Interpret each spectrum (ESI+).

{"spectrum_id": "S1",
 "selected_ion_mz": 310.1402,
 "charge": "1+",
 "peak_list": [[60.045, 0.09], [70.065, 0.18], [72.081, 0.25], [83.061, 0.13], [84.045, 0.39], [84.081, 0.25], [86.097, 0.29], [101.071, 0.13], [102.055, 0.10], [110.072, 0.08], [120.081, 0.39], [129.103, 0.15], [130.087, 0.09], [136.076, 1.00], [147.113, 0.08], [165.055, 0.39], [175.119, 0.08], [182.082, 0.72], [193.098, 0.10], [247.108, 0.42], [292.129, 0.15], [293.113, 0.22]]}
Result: [M+H]+ of C14H19N3O5; probably Gln-Tyr, NC(=O)CCC(N)C(=O)NC(Cc1ccc(O)cc1)C(=O)O or a near isomer. Class: Carboxylic acids and derivatives. Elutes at 31 s.
Structure candidates for C14H19N3O5 [M+H]+, most likely first: Gln-Tyr, NC(=O)CCC(N)C(=O)NC(Cc1ccc(O)cc1)C(=O)O (71%) | NC(=O)CCC(N)C(=O)OC(=O)C(N)Cc1ccc(O)cc1 (4%) | other (25%)
Annotated peaks: 60.045 C2H6NO+ | 70.065 C4H8N+ | 72.081 C4H10N+ | 83.061 C4H7N2+ | 84.045 C4H6NO+ | 84.081 C5H10N+ | 86.097 C5H12N+ | 101.071 C4H9N2O+ | 102.055 C4H8NO2+ | 110.072 C5H8N3+ | 120.081 C8H10N+ | 129.103 C6H13N2O+ | 130.087 C6H12NO2+ | 136.076 C8H10NO+ | 147.113 C6H15N2O2+ | 165.055 C9H9O3+ | 182.082 C9H12NO3+ | 193.098 C10H13N2O2+ | 247.108 C13H15N2O3+ (loss of CH5NO2) | 292.129 C14H18N3O4+ (loss of H2O) | 293.113 C14H17N2O5+ (loss of NH3)

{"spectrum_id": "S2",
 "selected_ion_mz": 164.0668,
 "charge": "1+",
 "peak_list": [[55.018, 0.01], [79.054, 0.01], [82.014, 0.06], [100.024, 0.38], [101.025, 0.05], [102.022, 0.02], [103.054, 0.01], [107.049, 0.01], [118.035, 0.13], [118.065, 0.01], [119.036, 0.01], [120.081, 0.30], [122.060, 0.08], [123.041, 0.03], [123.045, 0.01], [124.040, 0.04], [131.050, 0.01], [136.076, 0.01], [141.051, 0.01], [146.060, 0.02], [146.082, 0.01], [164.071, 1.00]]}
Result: No annotation. Elutes at 132 s.

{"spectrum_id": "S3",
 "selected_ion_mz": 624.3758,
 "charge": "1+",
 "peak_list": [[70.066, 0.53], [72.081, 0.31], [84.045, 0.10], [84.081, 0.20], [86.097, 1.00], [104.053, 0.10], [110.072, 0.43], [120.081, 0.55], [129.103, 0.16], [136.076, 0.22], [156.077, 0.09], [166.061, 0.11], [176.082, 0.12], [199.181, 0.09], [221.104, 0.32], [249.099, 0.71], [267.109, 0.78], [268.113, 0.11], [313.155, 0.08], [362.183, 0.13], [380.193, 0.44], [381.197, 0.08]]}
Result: By mass alone: 156.077 C6H10N3O2+, 136.076 C8H10NO+, 129.103 C6H13N2O+, 120.081 C8H10N+, 110.072 C5H8N3+, 86.097 C5H12N+, 84.081 C5H10N+, 84.045 C4H6NO+, 72.081 C4H10N+, 70.066 C4H8N+. Possible markers: 136.076 (tyrosine immonium), 120.081 (phenylalanine immonium), 110.072 (histidine immonium). Formula candidates: C34H50N5O6+ (score 0.21, explains 97%). Elutes at 143 s.

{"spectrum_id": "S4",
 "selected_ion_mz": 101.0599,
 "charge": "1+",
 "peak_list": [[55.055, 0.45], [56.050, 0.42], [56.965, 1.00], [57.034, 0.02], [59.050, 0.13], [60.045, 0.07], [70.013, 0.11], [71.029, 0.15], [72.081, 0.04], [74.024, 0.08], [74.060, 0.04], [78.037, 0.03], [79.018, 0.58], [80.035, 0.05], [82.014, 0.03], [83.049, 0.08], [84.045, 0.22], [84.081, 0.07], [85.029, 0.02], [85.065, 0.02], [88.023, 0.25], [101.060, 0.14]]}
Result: Best ion formula, uncertain: C5H9O2+. This ion alone may not settle the call. Much of the strong signal is not assigned to this ion. Elutes at 16 s.

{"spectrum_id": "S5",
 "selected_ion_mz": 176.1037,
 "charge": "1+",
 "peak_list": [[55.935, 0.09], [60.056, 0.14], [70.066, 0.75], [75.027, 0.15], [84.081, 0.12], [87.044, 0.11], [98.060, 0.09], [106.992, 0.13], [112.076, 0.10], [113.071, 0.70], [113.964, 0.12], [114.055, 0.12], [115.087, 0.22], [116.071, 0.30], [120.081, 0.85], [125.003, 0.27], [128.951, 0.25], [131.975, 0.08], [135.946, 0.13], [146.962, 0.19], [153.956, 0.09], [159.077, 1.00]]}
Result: Tentatively Citrulline, NC(=O)NCCCC(N)C(=O)O (C6H13N3O3, [M+H]+). Class: Carboxylic acids and derivatives. Elutes at 59 s.
Structure candidates for C6H13N3O3 [M+H]+, most likely first: Citrulline, NC(=O)NCCCC(N)C(=O)O (67%) | other (33%)
Annotated peaks: 70.066 C4H8N+ | 84.081 C5H10N+ (loss of CH4N2O3) | 87.044 C4H7O2+ (loss of C2H7N3O) | 98.060 C5H8NO+ (loss of CH6N2O2) | 113.071 C5H9N2O+ (loss of CH5NO2) | 114.055 C5H8NO2+ (loss of CH6N2O) | 115.087 C5H11N2O+ (loss of CH3NO2) | 116.071 C5H10NO2+ (loss of CH4N2O) | 159.077 C6H11N2O3+ (loss of NH3)

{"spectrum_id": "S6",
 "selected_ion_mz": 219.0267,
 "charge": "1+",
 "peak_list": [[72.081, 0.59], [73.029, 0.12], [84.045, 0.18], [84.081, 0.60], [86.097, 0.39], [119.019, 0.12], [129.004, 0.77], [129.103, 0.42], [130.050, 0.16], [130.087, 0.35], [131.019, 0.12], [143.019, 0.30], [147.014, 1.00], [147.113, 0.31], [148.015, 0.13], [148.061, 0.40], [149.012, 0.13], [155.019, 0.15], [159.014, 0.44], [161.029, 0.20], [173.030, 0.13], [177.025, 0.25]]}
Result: By mass alone: 130.050 C5H8NO3+, 84.045 C4H6NO+, 73.029 C3H5O2+. Possible markers: 84.045 (glutamate or glutamine fragment). Elutes at 17 s.

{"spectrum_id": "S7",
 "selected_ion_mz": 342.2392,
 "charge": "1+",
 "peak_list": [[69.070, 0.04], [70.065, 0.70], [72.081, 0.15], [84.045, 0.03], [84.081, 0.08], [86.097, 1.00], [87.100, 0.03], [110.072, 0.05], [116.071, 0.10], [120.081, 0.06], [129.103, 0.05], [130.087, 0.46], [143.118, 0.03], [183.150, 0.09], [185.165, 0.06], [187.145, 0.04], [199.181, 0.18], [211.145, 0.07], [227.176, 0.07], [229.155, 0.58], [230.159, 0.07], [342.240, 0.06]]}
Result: Likely formula C17H31N3O4 ([M+H]+, ion C17H32N3O4+). Class: Carboxylic acids and derivatives. Elutes at 131 s.
Structure candidates for C17H31N3O4 [M+H]+, most likely first: diprotin A, CCC(C)C(N)C(=O)N1CCCC1C(=O)NC(C(=O)O)C(C)CC (13%) | Ile-Leu-Pro, CCC(C)C(N)C(=O)NC(CC(C)C)C(=O)N1CCCC1C(=O)O (5%) | Ile-Ile-Pro, CCC(C)C(N)C(=O)NC(C(=O)N1CCCC1C(=O)O)C(C)CC (4%) | other (78%)
Annotated peaks: 70.065 C4H8N+ | 72.081 C4H10N+ | 84.081 C5H10N+ | 86.097 C5H12N+ | 110.072 C5H8N3+ | 116.071 C5H10NO2+ | 120.081 C8H10N+ | 129.103 C6H13N2O+ | 130.087 C6H12NO2+ | 183.150 C10H19N2O+ | 185.165 C10H21N2O+ | 199.181 C11H23N2O+ | 211.145 C11H19N2O2+ | 227.176 C12H23N2O2+ | 229.155 C11H21N2O3+ | 342.240 C17H32N3O4+ (precursor)

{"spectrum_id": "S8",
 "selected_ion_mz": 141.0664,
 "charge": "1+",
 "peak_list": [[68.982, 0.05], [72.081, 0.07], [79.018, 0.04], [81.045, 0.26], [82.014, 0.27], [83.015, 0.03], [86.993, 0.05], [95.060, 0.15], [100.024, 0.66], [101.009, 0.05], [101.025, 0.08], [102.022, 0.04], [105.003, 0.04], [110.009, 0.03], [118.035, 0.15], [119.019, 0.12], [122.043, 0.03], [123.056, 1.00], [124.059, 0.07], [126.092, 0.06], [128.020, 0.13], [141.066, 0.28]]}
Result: [M+H]+ of C6H8N2O2, probably imidazole propionate, O=C(O)CCc1c[nH]cn1. Class: Azoles. Elutes at 20 s.
Structure candidates for C6H8N2O2 [M+H]+, most likely first: imidazole propionate, O=C(O)CCc1c[nH]cn1 (75%) | 2-(1,2-dihydropyrazin-2-yl)acetic acid, O=C(O)CC1C=NC=CN1 (9%) | other (16%)
Annotated peaks: 81.045 C4H5N2+ (loss of C2H4O2) | 95.060 C5H7N2+ (loss of CH2O2) | 123.056 C6H7N2O+ (loss of H2O) | 141.066 C6H9N2O2+ (precursor)

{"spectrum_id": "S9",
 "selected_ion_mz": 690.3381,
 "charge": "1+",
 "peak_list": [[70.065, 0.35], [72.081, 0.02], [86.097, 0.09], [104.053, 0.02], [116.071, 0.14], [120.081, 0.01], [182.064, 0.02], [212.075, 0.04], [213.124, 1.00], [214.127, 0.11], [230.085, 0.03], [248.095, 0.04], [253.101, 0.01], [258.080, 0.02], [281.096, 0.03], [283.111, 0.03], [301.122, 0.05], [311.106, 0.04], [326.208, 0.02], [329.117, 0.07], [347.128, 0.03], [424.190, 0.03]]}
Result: Likely formula C30H51N5O11S ([M+H]+, ion C30H52N5O11S+). Elutes at 153 s.
Structure candidates for C30H51N5O11S [M+H]+, most likely first: CSCCC(NCC(=O)C(O)C(O)C(O)CO)C(=O)NC(C)C(=O)NC(CC(C)C)C(=O)N1CCCC1C(=O)N1CCCC1C(=O)O (in silico) (20%) | other (80%)
Annotated peaks: 70.065 C4H8N+ | 86.097 C5H12N+ | 116.071 C5H10NO2+ | 212.075 C10H14NO2S+ | 213.124 C10H17N2O3+ | 248.095 C10H18NO4S+ | 301.122 C13H21N2O4S+

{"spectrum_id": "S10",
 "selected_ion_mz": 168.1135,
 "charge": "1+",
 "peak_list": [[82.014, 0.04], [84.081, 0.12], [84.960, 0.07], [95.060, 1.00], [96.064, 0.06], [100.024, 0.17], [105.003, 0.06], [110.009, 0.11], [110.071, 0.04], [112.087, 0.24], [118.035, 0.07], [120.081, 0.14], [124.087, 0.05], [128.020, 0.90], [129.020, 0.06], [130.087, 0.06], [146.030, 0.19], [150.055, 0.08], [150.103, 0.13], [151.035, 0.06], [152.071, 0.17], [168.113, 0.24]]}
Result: Likely formula C8H13N3O ([M+H]+, ion C8H14N3O+). Elutes at 23 s.

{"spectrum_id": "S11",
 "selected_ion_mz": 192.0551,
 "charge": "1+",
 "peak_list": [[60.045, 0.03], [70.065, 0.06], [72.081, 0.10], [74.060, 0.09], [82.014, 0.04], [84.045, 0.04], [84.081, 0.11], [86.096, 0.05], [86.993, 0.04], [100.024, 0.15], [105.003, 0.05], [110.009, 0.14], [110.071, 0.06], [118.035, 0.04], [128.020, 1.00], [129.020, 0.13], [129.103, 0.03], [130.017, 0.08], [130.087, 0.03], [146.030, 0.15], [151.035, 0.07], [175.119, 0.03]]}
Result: By mass alone: 110.071 C5H8N3+, 84.081 C5H10N+, 74.060 C3H8NO+, 72.081 C4H10N+, 70.065 C4H8N+. Elutes at 20 s.

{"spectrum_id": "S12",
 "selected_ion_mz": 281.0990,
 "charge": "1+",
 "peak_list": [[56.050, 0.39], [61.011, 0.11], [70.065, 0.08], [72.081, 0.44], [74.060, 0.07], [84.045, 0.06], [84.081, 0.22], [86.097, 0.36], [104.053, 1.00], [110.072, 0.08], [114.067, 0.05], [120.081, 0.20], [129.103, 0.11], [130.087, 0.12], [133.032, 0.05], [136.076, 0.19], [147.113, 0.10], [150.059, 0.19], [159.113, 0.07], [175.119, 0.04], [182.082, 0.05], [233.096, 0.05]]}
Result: [M+H]+ of C10H20N2O3S2; probably H-met-met-oh, CSCCC(N)C(=O)NC(CCSC)C(=O)O or a near isomer. Class: Carboxylic acids and derivatives. Elutes at 49 s.
Structure candidates for C10H20N2O3S2 [M+H]+, most likely first: H-met-met-oh, CSCCC(N)C(=O)NC(CCSC)C(=O)O (74%) | other (26%)
Annotated peaks: 56.050 C3H6N+ | 61.011 C2H5S+ | 70.065 C4H8N+ | 72.081 C4H10N+ | 74.060 C3H8NO+ | 84.045 C4H6NO+ | 84.081 C5H10N+ | 86.097 C5H12N+ | 104.053 C4H10NS+ | 120.081 C8H10N+ | 129.103 C6H13N2O+ | 130.087 C6H12NO2+ | 133.032 C5H9O2S+ | 136.076 C8H10NO+ | 147.113 C6H15N2O2+ | 150.059 C5H12NO2S+ | 159.113 C7H15N2O2+ | 233.096 C9H17N2O3S+ (loss of CH4S)

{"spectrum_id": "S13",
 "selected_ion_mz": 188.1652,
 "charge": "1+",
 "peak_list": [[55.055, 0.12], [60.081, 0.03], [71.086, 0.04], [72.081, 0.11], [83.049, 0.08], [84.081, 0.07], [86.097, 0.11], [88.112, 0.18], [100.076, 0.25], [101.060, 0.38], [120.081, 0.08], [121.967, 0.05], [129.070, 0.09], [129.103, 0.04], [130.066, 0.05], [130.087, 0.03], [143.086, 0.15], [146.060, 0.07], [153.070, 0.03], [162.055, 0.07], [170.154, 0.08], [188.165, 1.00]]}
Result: Likely formula C10H21NO2 ([M+H]+, ion C10H22NO2+). Elutes at 85 s.
Annotated peaks: 55.055 C4H7+ | 60.081 C3H10N+ | 71.086 C5H11+ | 72.081 C4H10N+ | 83.049 C5H7O+ | 84.081 C5H10N+ | 86.097 C5H12N+ | 88.112 C5H14N+ | 100.076 C5H10NO+ (loss of C5H12O) | 101.060 C5H9O2+ (loss of C5H13N) | 130.087 C6H12NO2+ (loss of C4H10) | 170.154 C10H20NO+ (loss of H2O) | 188.165 C10H22NO2+ (precursor)

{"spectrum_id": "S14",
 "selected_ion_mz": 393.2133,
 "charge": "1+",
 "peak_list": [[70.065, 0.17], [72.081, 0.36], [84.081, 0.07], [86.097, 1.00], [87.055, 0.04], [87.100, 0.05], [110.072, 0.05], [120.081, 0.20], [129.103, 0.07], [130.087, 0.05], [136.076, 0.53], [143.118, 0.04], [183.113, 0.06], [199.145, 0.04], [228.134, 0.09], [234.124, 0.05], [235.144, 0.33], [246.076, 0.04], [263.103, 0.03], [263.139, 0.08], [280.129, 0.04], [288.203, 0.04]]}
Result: [M+H]+ of C19H28N4O5; a weak lead is Asn-Leu-Phe, CC(C)CC(NC(=O)C(N)CC(N)=O)C(=O)NC(Cc1ccccc1)C(=O)O or something close to it. Class: Polypeptides. Elutes at 137 s.
Annotated peaks: 70.065 C4H8N+ | 72.081 C4H10N+ | 84.081 C5H10N+ | 86.097 C5H12N+ | 110.072 C5H8N3+ | 120.081 C8H10N+ | 129.103 C6H13N2O+ | 130.087 C6H12NO2+ | 136.076 C8H10NO+ | 183.113 C9H15N2O2+ | 228.134 C10H18N3O3+ | 234.124 C12H16N3O2+ | 235.144 C13H19N2O2+ | 263.139 C14H19N2O3+

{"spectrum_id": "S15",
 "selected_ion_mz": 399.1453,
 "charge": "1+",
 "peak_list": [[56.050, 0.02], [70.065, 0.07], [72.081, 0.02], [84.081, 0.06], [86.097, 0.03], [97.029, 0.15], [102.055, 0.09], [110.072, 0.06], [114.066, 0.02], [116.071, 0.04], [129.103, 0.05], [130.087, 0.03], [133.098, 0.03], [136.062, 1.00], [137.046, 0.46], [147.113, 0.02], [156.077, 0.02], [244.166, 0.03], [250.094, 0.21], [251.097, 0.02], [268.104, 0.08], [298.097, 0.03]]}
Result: [M]+ of C15H23N6O5S; probably S-adenosyl-L-methionine, C[S+](CCC(N)C(=O)O)CC1OC(n2cnc3c(N)ncnc32)C(O)C1O or a near isomer. Class: 5'-deoxyribonucleosides. Elutes at 21 s.
Structure candidates for C15H23N6O5S [M]+, most likely first: S-adenosyl-L-methionine, C[S+](CCC(N)C(=O)O)CC1OC(n2cnc3c(N)ncnc32)C(O)C1O (19%) | C[S+](CCC(N)C(=O)O)C(O)C1OC(n2cnc3c(N)ncnc32)CC1O (9%) | other (72%)
Annotated peaks: 70.065 C4H8N+ | 84.081 C5H10N+ | 97.029 C5H5O2+ | 102.055 C4H8NO2+ | 110.072 C5H8N3+ | 129.103 C6H13N2O+ | 136.062 C5H6N5+ | 137.046 C5H5N4O+ | 250.094 C10H12N5O3+ | 268.104 C10H14N5O4+

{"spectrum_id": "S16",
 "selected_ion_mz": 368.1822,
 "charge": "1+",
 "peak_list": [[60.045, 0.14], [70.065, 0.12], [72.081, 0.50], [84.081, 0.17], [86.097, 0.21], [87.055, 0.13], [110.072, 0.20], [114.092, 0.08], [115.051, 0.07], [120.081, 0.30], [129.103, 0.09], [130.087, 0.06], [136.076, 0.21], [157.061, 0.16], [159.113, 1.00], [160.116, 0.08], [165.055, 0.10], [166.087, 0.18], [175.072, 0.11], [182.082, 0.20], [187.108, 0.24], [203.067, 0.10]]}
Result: [M+H]+ of C17H25N3O6; a weak lead is Ser-Val-Tyr, CC(C)C(NC(=O)C(N)CO)C(=O)NC(Cc1ccc(O)cc1)C(=O)O or something close to it. Elutes at 72 s.
Structure candidates for C17H25N3O6 [M+H]+, most likely first: Ser-Val-Tyr, CC(C)C(NC(=O)C(N)CO)C(=O)NC(Cc1ccc(O)cc1)C(=O)O (28%) | Val-Ser-Tyr, CC(C)C(N)C(=O)NC(CO)C(=O)NC(Cc1ccc(O)cc1)C(=O)O (5%) | other (67%)
Annotated peaks: 60.045 C2H6NO+ | 70.065 C4H8N+ | 72.081 C4H10N+ | 84.081 C5H10N+ | 86.097 C5H12N+ | 87.055 C3H7N2O+ | 110.072 C5H8N3+ | 114.092 C6H12NO+ | 115.051 C4H7N2O2+ | 120.081 C8H10N+ | 129.103 C6H13N2O+ | 130.087 C6H12NO2+ | 136.076 C8H10NO+ | 157.061 C6H9N2O3+ | 159.113 C7H15N2O2+ | 165.055 C9H9O3+ | 166.087 C9H12NO2+ | 175.072 C6H11N2O4+ | 182.082 C9H12NO3+ | 187.108 C8H15N2O3+ | 203.067 C7H11N2O5+

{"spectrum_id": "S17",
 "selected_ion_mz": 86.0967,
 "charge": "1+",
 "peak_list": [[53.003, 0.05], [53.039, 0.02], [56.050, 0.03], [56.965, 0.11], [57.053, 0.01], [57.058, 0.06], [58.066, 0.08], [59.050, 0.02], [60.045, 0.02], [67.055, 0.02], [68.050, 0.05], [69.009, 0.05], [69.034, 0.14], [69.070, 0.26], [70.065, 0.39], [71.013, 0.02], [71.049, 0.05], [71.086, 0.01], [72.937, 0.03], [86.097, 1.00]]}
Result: Likely formula C5H11N ([M+H]+, ion C5H12N+). Elutes at 78 s.
Structure candidates for C5H11N [M+H]+, most likely first: Piperidine, C1CCNCC1 (33%) | pentan-2-imine, CCCC(C)=N (9%) | other (58%)
Annotated peaks: 56.050 C3H6N+ (loss of C2H6) | 58.066 C3H8N+ (loss of C2H4) | 69.070 C5H9+ (loss of NH3) | 70.065 C4H8N+ (loss of CH4) | 86.097 C5H12N+ (precursor)

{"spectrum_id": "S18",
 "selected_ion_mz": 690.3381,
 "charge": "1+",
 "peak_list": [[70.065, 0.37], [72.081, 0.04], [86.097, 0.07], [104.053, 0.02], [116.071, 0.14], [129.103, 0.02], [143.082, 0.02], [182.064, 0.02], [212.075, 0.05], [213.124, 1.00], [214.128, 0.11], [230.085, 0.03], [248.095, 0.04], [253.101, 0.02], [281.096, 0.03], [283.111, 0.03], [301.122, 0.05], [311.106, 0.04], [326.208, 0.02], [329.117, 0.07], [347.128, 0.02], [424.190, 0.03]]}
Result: Likely formula C30H51N5O11S ([M+H]+, ion C30H52N5O11S+). Elutes at 120 s.
Structure candidates for C30H51N5O11S [M+H]+, most likely first: CSCCC(NCC(=O)C(O)C(O)C(O)CO)C(=O)NC(C)C(=O)NC(CC(C)C)C(=O)N1CCCC1C(=O)N1CCCC1C(=O)O (in silico) (20%) | other (80%)
Annotated peaks: 70.065 C4H8N+ | 86.097 C5H12N+ | 116.071 C5H10NO2+ | 212.075 C10H14NO2S+ | 213.124 C10H17N2O3+ | 301.122 C13H21N2O4S+

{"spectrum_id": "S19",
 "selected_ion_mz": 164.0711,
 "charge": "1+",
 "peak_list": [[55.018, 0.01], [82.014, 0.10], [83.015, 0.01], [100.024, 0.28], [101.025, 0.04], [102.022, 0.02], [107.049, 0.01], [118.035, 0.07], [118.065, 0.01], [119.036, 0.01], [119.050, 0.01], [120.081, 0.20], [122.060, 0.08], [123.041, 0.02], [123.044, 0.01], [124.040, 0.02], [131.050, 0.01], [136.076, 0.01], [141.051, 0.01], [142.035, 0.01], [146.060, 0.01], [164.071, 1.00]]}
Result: The ion is C9H10NO2+. Elutes at 131 s.

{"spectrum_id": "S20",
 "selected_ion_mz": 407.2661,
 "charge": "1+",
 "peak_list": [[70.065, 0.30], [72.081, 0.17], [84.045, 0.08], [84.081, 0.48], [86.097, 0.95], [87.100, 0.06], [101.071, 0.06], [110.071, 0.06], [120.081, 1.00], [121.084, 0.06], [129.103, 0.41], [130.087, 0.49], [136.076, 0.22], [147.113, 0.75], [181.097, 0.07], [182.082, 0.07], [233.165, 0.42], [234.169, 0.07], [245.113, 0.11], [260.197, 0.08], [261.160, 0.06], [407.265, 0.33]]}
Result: [M+H]+ of C21H34N4O4; a weak lead is FIK, CCC(C)C(NC(=O)C(N)Cc1ccccc1)C(=O)NC(CCCCN)C(=O)O or something close to it. Class: Polypeptides. Elutes at 43 s.
Structure candidates for C21H34N4O4 [M+H]+, most likely first: phenylalanylleucyllysine, CC(C)CC(NC(=O)C(N)Cc1ccccc1)C(=O)NC(CCCCN)C(=O)O (19%) | FIK, CCC(C)C(NC(=O)C(N)Cc1ccccc1)C(=O)NC(CCCCN)C(=O)O (13%) | leucylphenylalanyllysine, CC(C)CC(N)C(=O)NC(Cc1ccccc1)C(=O)NC(CCCCN)C(=O)O (3%) | other (65%)
Annotated peaks: 70.065 C4H8N+ | 72.081 C4H10N+ | 84.045 C4H6NO+ | 84.081 C5H10N+ | 86.097 C5H12N+ | 101.071 C4H9N2O+ | 110.071 C5H8N3+ | 120.081 C8H10N+ | 129.103 C6H13N2O+ | 130.087 C6H12NO2+ | 136.076 C8H10NO+ | 147.113 C6H15N2O2+ | 181.097 C9H13N2O2+ | 182.082 C9H12NO3+ | 233.165 C14H21N2O+ | 260.197 C12H26N3O3+ | 261.160 C15H21N2O2+ | 407.265 C21H35N4O4+ (precursor)

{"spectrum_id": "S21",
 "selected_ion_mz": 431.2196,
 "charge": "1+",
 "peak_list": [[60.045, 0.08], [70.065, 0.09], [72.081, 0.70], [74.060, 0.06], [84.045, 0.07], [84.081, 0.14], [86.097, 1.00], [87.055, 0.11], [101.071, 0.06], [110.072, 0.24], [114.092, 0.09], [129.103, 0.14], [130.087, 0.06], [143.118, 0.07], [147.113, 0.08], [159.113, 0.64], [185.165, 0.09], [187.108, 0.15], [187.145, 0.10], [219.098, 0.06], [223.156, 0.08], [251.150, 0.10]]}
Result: By mass alone: 159.113 C7H15N2O2+, 147.113 C6H15N2O2+, 143.118 C7H15N2O+, 130.087 C6H12NO2+, 129.103 C6H13N2O+, 114.092 C6H12NO+, 110.072 C5H8N3+, 101.071 C4H9N2O+, 87.055 C3H7N2O+, 86.097 C5H12N+, 84.081 C5H10N+, 84.045 C4H6NO+, 74.060 C3H8NO+, 72.081 C4H10N+, 70.065 C4H8N+, 60.045 C2H6NO+. Possible markers: 110.072 (histidine immonium), 86.097 (leucine or isoleucine immonium). Formula candidates: C24H27N6O2+ (score 0.41, explains 92%). Elutes at 68 s.

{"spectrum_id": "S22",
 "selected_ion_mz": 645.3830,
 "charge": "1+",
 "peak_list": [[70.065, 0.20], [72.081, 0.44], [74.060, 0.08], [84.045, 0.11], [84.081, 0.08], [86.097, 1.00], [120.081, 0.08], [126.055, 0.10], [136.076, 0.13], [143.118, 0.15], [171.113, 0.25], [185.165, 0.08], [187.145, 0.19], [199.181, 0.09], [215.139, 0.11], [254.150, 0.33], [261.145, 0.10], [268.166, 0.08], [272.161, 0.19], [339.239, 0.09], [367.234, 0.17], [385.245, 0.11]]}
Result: Likely formula C29H52N6O10 ([M+H]+, ion C29H53N6O10+). Elutes at 134 s.
Annotated peaks: 70.065 C4H8N+ | 72.081 C4H10N+ | 74.060 C3H8NO+ | 84.045 C4H6NO+ | 84.081 C5H10N+ | 86.097 C5H12N+ | 120.081 C8H10N+ | 126.055 C6H8NO2+ | 136.076 C8H10NO+ | 143.118 C7H15N2O+ | 171.113 C8H15N2O2+ | 185.165 C10H21N2O+ | 187.145 C9H19N2O2+ | 199.181 C11H23N2O+ | 215.139 C10H19N2O3+ | 254.150 C12H20N3O3+ | 261.145 C11H21N2O5+ | 268.166 C13H22N3O3+ | 272.161 C12H22N3O4+

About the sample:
Organism: Mus musculus
Instrument: Q-Exactive
This injection: material: feces
Project: assorted dataset
